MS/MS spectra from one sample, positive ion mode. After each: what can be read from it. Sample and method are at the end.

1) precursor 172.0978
72.9884 / 4 | 87.0431 / 100 C4H7O2+ loss of C4H7NO | 88.0455 / 5 | 100.0768 / 6 C5H10NO+ loss of C3H4O2 | 112.0753 / 33 C6H10NO+ loss of C2H4O2 | 129.1642 / 6 | 130.0845 / 7 C6H12NO2+ loss of C2H2O | 144.1013 / 10 C7H14NO2+ loss of CO | 147.0706 / 6 | 158.9721 / 4
Best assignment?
Tentative composition C8H14NO3+. It comes off at 840 s.

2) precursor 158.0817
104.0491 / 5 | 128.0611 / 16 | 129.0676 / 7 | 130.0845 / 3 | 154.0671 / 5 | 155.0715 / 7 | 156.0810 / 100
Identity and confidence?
Tentative composition C7H12NO3+. A better scan would help confirm this. Much of the strong signal is not assigned to this ion. It comes off at 840 s.

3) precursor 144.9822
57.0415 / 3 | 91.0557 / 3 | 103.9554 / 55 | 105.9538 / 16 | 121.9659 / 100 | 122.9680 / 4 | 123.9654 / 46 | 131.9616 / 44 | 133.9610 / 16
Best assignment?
Likely inorganic or metal-containing ion. It comes off at 841 s.

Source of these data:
Source given for the study: environmental samples
Acquired on: maXis
Preparation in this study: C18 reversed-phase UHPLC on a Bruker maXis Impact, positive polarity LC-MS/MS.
Setting: cave
Material: bacterial isolate
Data set: Cave Bacteria Metabolic Profiling
